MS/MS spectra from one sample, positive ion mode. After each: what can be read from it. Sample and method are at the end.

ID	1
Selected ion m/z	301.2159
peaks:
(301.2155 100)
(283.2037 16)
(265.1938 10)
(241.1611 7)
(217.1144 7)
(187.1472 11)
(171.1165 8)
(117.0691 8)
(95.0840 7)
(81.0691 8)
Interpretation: The ion is C20H29O2+. Retention time: 5.7 min.

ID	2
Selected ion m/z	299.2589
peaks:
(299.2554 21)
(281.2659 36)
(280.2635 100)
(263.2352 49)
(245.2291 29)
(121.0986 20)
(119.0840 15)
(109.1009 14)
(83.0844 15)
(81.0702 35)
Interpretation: Tentative composition C18H35O3+. This scan alone may not settle the call. Some main peaks are unassigned, so the spectrum may be mixed. Retention time: 5.7 min.

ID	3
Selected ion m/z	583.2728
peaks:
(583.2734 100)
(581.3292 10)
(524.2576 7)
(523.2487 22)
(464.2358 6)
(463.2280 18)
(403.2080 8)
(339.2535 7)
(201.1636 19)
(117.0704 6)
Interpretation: Tentative composition C27H44NaO12+. This scan alone may not settle the call. (p = 0.84). Retention time: 5.7 min.
Annotated peaks: 583.2734: C27H44NaO12+ (precursor); 523.2487: C25H40NaO10+ (C2H4O2 lost); 403.2080: C21H32NaO6+; 339.2535: C20H35O4+; 201.1636: C15H21+; 117.0704: C9H9+

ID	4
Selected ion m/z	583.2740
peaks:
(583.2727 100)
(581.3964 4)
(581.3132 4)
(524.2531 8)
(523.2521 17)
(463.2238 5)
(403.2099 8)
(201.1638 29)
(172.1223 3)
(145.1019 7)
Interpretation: Tentative composition C27H44NaO12+. This scan alone may not settle the call. (p = 0.84). Retention time: 5.7 min.
Annotated peaks: 583.2727: C27H44NaO12+ (precursor); 403.2099: C21H32NaO6+; 201.1638: C15H21+

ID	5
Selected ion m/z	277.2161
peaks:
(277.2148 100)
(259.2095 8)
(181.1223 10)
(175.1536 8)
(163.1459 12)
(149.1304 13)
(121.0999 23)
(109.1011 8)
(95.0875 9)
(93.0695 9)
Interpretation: The ion is C18H29O2+. Retention time: 5.7 min.

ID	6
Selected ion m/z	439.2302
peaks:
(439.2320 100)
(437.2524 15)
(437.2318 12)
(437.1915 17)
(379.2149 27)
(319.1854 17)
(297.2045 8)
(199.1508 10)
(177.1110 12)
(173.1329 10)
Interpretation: Unassigned. Retention time: 5.8 min.

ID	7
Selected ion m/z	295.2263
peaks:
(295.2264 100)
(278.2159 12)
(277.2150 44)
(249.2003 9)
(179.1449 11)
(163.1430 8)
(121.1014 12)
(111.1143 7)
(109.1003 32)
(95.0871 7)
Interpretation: The ion is C18H31O3+. Retention time: 5.7 min.

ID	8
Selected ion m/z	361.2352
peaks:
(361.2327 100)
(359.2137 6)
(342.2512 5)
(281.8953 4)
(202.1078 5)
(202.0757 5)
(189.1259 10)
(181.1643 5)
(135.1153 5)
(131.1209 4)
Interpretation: No annotation. Retention time: 5.8 min.

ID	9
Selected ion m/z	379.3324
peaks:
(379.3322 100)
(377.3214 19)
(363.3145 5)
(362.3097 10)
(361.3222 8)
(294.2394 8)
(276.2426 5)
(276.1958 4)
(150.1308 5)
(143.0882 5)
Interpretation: Neutral losses: H2O to 361.3222. Retention time: 5.7 min.

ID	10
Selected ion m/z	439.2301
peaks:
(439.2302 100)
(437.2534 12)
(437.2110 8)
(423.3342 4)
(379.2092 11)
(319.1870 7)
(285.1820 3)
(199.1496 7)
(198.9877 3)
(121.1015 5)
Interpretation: Neutral losses: C2H4O2 to 379.2092. By mass alone: 121.1015 C9H13+. Retention time: 5.8 min.

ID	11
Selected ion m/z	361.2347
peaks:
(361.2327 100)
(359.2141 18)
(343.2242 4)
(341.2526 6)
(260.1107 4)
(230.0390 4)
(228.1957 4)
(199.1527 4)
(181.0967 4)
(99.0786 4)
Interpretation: Neutral losses: H2O to 343.2242. Retention time: 5.7 min.

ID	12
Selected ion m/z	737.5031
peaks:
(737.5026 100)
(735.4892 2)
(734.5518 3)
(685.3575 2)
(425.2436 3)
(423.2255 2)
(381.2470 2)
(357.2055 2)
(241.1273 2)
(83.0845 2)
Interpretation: Tentative composition C36H74NaO13+. This ion alone may not settle the call. Retention time: 5.7 min.

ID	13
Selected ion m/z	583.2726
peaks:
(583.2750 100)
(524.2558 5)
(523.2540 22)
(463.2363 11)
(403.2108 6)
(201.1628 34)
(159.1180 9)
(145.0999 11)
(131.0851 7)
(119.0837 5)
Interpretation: Neutral losses: C6H12O6 to 403.2108. By mass alone: 145.0999 C11H13+, 131.0851 C10H11+. Retention time: 5.7 min.

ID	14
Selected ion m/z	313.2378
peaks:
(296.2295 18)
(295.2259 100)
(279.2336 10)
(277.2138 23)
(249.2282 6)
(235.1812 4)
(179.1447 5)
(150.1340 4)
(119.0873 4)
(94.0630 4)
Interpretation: Ion C18H33O4+, likely [M+H]+ of C18H32O4; structure open. (p = 0.80). Retention time: 5.7 min.
Annotated peaks: 295.2259: C18H31O3+ (H2O lost); 277.2138: C18H29O2+ (2 H2O lost)

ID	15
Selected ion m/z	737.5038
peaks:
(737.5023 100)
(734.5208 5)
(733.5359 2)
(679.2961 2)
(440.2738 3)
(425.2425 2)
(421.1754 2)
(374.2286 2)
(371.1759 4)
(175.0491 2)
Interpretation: Tentative composition C36H74NaO13+. This ion alone may not settle the call. Retention time: 5.7 min.

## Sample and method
Species: Homo sapiens
Mass spectrometer: maXis impact HD
Preparation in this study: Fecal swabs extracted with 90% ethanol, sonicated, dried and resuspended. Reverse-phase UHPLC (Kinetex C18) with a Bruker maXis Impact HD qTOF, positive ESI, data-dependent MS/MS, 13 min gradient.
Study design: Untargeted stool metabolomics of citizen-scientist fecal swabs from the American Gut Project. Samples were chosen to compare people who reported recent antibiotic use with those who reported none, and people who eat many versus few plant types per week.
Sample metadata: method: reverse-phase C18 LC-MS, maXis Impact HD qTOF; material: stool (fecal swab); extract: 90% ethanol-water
Title: American Gut Phase 1 - Metabolomics
MassIVE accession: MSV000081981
